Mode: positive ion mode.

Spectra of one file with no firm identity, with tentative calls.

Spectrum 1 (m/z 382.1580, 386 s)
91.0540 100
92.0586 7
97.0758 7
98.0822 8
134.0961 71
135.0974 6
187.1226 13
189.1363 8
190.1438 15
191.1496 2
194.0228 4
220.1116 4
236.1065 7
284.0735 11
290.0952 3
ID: Low-mass fragments fit 134.0961 C9H12N+, 97.0758 C5H9N2+, 91.0540 C7H7+. Possible markers: 91.0540 (benzyl or tropylium).

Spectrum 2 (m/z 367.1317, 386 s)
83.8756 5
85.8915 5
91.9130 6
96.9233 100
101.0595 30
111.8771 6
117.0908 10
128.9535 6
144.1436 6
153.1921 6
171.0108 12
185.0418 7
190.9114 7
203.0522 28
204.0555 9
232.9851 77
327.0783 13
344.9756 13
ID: Low-mass fragments fit 117.0908 C6H13O2+, 101.0595 C5H9O2+.

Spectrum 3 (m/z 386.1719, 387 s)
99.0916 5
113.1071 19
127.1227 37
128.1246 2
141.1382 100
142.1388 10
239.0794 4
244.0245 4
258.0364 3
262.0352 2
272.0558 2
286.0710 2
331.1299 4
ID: Tentatively CSc1ccc2c(c1)N(CCCN1CCN(C)CC1)c1ccccc1S2 or a related isomer (C21H27N3S2, [M+H]+). Likely class: Benzothiazines. Confidence 0.51.
Peak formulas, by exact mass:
99.0916: C5H11N2+
113.1071: C6H13N2+
127.1227: C7H15N2+
141.1382: C8H17N2+
244.0245: C13H10NS2+
331.1299: C18H23N2S2+ (loss of C3H5N)
Possible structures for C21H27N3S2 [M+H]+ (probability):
CSc1ccc2c(c1)N(CCCN1CCN(C)CC1)c1ccccc1S2, p=0.34
not listed, p=0.66

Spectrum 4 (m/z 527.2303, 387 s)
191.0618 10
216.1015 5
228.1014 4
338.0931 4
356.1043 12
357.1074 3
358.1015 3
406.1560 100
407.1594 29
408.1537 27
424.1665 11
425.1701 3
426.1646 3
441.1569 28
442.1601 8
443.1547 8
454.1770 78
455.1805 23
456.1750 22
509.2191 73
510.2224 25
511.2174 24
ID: Candidate ion formulas, none certain: C29H36ClN2O5+, score 0.19. Neutral losses: H2O to 509.2191.

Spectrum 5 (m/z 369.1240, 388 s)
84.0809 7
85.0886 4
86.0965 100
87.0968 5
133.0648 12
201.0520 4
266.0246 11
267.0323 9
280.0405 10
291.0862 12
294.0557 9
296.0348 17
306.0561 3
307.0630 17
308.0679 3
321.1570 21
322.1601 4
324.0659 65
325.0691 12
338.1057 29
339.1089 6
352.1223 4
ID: Best ion formula, uncertain: C18H20F3N2OS+. Likely class: Benzothiazines. Confidence 0.64.
Peak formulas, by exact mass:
84.0809: C5H10N+
86.0965: C5H12N+
133.0648: C9H9O+
266.0246: C13H7F3NS+
280.0405: C14H9F3NS+ (loss of C4H11NO)
291.0862: C16H12F3NO+•
294.0557: C15H11F3NS+ (loss of C3H9NO)
296.0348: C14H9F3NOS+ (loss of C4H11N)
307.0630: C16H12F3NS+•
321.1570: C18H20F3N2+ (loss of OS)
324.0659: C16H13F3NOS+ (loss of C2H7N)
338.1057: C17H17F3N2S+•
Possible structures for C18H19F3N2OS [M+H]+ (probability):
CN(C)CCCN1c2ccccc2S(=O)c2ccc(C(F)(F)F)cc21, p=0.18
CN(C)CCCN1c2cc(C(F)(F)F)ccc2Sc2c(O)cccc21 (in silico), p=0.05
CN(C)CCCN1c2ccccc2Sc2c(O)cc(C(F)(F)F)cc21 (in silico), p=0.05
not listed, p=0.72

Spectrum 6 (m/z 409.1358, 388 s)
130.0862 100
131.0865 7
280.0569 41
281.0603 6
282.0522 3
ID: Candidate ion formulas, none certain: C20H20F3N2O4+, score 0.76. The first would be C20H19F3N2O4 as [M+H]+. Low-mass fragments fit 130.0862 C6H12NO2+.

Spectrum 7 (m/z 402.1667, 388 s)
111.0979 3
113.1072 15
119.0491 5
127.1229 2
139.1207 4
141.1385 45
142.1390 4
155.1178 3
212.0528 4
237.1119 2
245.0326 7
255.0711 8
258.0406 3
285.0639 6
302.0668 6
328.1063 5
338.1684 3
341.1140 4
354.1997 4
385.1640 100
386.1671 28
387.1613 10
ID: Candidate ion formulas, none certain: C21H28N3OS2+, score 0.45. Low-mass fragments fit 141.1385 C8H17N2+, 113.1072 C6H13N2+.

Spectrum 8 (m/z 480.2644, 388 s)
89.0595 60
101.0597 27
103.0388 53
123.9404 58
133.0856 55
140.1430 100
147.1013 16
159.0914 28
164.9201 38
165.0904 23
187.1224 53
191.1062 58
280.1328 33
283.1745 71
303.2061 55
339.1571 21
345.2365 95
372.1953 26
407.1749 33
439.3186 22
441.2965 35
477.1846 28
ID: Low-mass fragments fit 159.0914 C10H11N2+, 147.1013 C7H15O3+, 140.1430 C9H18N+, 133.0856 C6H13O3+, 103.0388 C4H7O3+, 101.0597 C5H9O2+, 89.0595 C4H9O2+. Possible markers: 159.0914 (tryptophan immonium), 133.0856 (polyethylene glycol unit), 89.0595 (polyethylene glycol unit).

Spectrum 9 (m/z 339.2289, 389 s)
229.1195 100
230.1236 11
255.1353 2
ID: Best ion formula, uncertain: C19H27N6+. Likely class: Pyridines and derivatives. Confidence 0.81.
Peak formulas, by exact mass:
229.1195: C11H13N6+
Possible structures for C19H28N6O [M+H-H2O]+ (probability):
Cc1cc(Nc2cc(C)c(C#N)c(NC(C)CCCC(C)(C)O)n2)n[nH]1, p=0.30
not listed, p=0.70

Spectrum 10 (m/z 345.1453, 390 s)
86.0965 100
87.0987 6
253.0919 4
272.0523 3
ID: Candidate ion formulas, none certain: C19H25N2S2+, score 0.41. Low-mass fragments fit 86.0965 C5H12N+. Possible markers: 86.0965 (leucine or isoleucine immonium).

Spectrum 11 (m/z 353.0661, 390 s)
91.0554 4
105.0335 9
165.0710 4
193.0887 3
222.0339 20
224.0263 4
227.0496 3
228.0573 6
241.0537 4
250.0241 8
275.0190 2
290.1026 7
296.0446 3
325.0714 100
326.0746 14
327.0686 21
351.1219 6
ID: Candidate ion formulas, none certain: C17H13ClF3N2O+, score 0.09. Neutral losses: CO to 325.0714.

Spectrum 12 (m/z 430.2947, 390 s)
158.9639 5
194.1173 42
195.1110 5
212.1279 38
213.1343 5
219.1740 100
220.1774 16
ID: Best ion formula, uncertain: C26H40NO4+. Confidence 0.74.
Peak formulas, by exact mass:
194.1173: C11H16NO2+
212.1279: C11H18NO3+
219.1740: C15H23O+

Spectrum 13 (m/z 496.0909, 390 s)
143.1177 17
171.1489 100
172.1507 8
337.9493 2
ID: Low-mass fragments fit 171.1489 C9H19N2O+, 143.1177 C7H15N2O+.

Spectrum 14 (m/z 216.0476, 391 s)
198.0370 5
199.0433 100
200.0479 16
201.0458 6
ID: Best ion formula, uncertain: C12H10NOS+. The call may need more than this one scan.

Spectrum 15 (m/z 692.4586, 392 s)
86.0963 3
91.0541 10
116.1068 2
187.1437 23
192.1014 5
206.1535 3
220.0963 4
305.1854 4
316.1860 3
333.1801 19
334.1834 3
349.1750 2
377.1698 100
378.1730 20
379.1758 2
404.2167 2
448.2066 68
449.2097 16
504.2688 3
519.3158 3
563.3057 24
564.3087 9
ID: Low-mass fragments fit 91.0541 C7H7+.

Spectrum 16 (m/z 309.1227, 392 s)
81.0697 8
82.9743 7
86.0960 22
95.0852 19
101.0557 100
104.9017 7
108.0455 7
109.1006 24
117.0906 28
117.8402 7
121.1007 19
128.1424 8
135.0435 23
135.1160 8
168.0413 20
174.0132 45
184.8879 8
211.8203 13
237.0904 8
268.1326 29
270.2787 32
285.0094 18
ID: Low-mass fragments fit 121.1007 C9H13+, 117.0906 C6H13O2+, 109.1006 C8H13+, 95.0852 C7H11+, 86.0960 C5H12N+, 81.0697 C6H9+. Possible markers: 86.0960 (leucine or isoleucine immonium).

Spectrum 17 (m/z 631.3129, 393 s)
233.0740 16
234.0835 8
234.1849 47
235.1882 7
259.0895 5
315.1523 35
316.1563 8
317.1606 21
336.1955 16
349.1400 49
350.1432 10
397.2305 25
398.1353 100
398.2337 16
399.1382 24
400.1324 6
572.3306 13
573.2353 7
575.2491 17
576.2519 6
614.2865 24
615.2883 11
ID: Neutral losses: NH3 to 614.2865, C4H8 to 575.2491.

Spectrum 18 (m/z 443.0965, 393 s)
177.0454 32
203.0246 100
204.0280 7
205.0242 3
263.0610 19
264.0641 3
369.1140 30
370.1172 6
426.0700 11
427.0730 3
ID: Tentatively SirReal2, Cc1cc(C)nc(SCC(=O)Nc2ncc(Cc3cccc4ccccc34)s2)n1 (C22H20N4OS2, [M+Na]+). Confidence 0.66.
Peak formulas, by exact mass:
263.0610: C14H12N2NaS+
369.1140: C20H18N4NaS+ (loss of C2H2OS)
426.0700: C22H17N3NaOS2+ (loss of NH3)
Possible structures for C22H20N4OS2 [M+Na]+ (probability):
SirReal2, Cc1cc(C)nc(SCC(=O)Nc2ncc(Cc3cccc4ccccc34)s2)n1, p=0.66
not listed, p=0.34

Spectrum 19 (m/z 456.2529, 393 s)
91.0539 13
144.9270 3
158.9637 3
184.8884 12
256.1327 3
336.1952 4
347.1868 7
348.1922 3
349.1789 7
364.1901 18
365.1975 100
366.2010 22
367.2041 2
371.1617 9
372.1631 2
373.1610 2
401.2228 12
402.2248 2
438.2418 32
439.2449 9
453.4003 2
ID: Candidate ion formulas, none certain: C30H34NO3+, score 0.92. If C30H34NO3+: fragment formulas: 438.2418 C30H32NO2+, 364.1901 C23H26NO3+, 349.1789 C23H25O3+, 336.1952 C22H26NO2+, 91.0539 C7H7+. Neutral losses: H2O to 438.2418.

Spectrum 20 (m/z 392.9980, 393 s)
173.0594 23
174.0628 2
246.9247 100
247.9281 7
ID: Reads as inorganic or metal-containing ion. Confidence 0.65.

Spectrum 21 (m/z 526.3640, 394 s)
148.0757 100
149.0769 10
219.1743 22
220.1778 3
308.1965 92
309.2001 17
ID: Candidate ion formulas, none certain: C31H48N3O4+, score 0.18.

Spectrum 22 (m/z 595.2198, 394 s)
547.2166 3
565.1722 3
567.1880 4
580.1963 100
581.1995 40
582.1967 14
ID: Best ion formula, uncertain: C42H31N2S+. Confidence 0.70.
Peak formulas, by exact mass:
580.1963: C41H28N2S+•
